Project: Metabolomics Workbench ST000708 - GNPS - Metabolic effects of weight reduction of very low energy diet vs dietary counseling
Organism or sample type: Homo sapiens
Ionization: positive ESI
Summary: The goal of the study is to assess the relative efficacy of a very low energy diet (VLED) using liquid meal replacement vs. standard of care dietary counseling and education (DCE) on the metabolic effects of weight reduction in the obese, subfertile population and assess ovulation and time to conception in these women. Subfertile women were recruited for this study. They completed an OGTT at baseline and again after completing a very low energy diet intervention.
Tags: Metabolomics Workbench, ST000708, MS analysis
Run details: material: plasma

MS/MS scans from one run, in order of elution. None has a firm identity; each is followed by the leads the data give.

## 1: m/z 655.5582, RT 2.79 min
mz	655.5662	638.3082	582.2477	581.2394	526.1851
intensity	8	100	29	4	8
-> Ion formula probably C38H75N2O6+. Another ion of the same compound would help confirm this. Some main peaks are unassigned, so the spectrum may be mixed.

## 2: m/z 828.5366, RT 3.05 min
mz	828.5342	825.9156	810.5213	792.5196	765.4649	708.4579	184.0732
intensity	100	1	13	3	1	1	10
label	C44H79NO11P+ precursor	-	-	C44H75NO9P+ (loss of 2 H2O)	-	C39H67NO8P+	C5H15NO4P+
-> Ion C44H79NO11P+, likely [M+H]+ of C44H78NO11P; structure open. Another ion of the same compound would help confirm this.

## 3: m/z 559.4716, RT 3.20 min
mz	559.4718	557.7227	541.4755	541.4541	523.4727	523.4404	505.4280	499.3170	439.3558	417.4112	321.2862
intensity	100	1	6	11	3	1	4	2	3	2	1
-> Ion formula probably C36H63O4+.

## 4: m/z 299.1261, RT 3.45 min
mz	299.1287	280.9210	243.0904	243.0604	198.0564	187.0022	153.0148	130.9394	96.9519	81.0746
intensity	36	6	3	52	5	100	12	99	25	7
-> Ion formula probably C12H28O2PS2+. A better scan would help confirm this.

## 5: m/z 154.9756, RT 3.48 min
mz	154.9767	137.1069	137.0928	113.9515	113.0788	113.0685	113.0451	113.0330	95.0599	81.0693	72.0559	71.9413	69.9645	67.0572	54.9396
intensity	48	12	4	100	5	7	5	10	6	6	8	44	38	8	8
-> Likely inorganic or metal-containing ion.

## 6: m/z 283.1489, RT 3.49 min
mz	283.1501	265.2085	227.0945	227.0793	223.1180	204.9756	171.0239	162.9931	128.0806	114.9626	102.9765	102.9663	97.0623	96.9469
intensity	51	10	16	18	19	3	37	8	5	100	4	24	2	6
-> The ion is C12H28O3PS+. A better scan would help confirm this.

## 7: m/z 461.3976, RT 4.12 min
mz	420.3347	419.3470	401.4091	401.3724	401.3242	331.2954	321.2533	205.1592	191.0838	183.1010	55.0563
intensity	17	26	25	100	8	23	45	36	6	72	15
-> Ion formula probably C30H53O3+. A better scan would help confirm this.

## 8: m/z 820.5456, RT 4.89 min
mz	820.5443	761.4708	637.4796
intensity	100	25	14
label	C44H80NNaO9P+ precursor	C41H71NaO9P+ (loss of C3H9N)	-
-> Ion C44H80NNaO9P+, likely [M+Na]+ of C44H80NO9P; structure open.

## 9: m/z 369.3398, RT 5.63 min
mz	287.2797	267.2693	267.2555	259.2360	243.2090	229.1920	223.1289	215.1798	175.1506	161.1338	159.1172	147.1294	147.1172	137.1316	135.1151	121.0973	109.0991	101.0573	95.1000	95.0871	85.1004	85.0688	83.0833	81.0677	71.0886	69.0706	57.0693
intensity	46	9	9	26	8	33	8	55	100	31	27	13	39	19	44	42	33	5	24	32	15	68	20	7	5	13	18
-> Small ions: 159.1172 C12H15+, 147.1172 C11H15+, 137.1316 C10H17+, 85.1004 C6H13+, 69.0706 C5H9+, 57.0693 C4H9+. Formula: undetermined. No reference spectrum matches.

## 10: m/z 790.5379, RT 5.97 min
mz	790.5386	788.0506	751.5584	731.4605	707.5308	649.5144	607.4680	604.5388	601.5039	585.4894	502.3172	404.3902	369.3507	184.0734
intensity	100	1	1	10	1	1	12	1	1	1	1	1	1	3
label	C45H77NO8P+ precursor	-	-	C42H68O8P+ (loss of C3H9N)	-	-	C33H68O7P+	-	-	C38H65O4+	-	C27H50NO+	C27H45+	C5H15NO4P+
-> Ion formula probably C45H77NO8P+. The call may need more than this one scan.

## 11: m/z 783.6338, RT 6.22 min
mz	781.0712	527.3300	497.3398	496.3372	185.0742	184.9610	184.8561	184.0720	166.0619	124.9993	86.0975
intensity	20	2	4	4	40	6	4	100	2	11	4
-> Ion formula probably C43H89N2NaO6P+. Another ion of the same compound would help confirm this.

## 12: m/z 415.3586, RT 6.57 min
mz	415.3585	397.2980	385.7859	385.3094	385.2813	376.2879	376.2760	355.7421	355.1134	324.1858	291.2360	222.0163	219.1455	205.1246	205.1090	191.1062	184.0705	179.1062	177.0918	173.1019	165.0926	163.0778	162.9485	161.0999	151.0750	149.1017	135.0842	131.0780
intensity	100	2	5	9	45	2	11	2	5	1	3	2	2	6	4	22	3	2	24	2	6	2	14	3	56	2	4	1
label	C28H47O2+ precursor	-	-	C26H41O2+ (loss of C2H6)	-	-	-	-	-	-	-	-	-	-	-	C12H15O2+	-	-	C11H13O2+	-	-	-	-	-	C9H11O2+	-	-	-
-> Ion formula probably C28H47O2+. A better scan would help confirm this.
Possible structures for C28H46O2 [M+H]+ (probability): CC(C)=CCCC(C)CCCC(C)CCCC1(C)CCc2cc(O)c(C)c(C)c2O1: 12% | CC(C)=CCCC(C)CCCC(C)CCCC1(C)CCc2c(C)c(O)cc(C)c2O1: 6% | none of these: 82%

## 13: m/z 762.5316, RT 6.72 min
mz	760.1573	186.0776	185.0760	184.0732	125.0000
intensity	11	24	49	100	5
label	-	-	-	C5H15NO4P+	C2H6O4P+
-> Ion C40H77NO10P+, likely [M+H]+ of C40H76NO10P; structure open. Class: Glycerophospholipids.

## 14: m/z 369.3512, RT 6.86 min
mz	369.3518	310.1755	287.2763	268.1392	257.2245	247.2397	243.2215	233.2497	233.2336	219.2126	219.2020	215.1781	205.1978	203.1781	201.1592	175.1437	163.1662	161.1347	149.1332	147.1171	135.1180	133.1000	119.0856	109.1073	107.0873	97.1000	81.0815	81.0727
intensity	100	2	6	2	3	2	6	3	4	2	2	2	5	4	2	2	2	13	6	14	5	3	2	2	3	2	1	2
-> [M+H-H2O]+ of C27H46O; a weak lead is Cholesterol, CC(C)CCCC(C)C1CCC2C3CC=C4CC(O)CCC4(C)C3CCC12C or something close to it.

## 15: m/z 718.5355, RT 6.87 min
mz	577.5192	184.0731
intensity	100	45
label	C37H69O4+	C5H15NO4P+
-> Ion formula probably C39H77NO8P+. Class: Glycerophospholipids.

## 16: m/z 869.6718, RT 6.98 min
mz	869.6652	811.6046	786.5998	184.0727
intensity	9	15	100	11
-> Ion formula probably C47H95N2NaO8P+. Another ion of the same compound would help confirm this.

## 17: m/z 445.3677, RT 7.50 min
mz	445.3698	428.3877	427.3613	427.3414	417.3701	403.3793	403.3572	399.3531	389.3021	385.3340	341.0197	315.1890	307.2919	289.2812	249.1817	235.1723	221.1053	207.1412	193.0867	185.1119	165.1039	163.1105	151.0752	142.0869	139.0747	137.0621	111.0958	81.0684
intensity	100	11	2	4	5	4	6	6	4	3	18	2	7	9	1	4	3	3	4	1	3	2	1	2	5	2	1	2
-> Ion formula probably C29H49O3+. A better scan would help confirm this.

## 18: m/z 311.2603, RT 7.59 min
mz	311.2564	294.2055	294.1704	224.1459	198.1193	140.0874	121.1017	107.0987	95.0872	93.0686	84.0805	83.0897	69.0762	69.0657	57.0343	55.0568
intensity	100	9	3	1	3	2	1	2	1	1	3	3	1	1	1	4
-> Small ions: 121.1017 C9H13+, 84.0805 C5H10N+, 57.0343 C3H5O+. Possible markers: 84.0805 (lysine or pipecolate immonium). Formula: undetermined. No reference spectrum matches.

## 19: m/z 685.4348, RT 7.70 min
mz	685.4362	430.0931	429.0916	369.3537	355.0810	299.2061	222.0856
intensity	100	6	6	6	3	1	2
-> Ion formula probably C42H63NaO4P+. Another ion of the same compound would help confirm this.
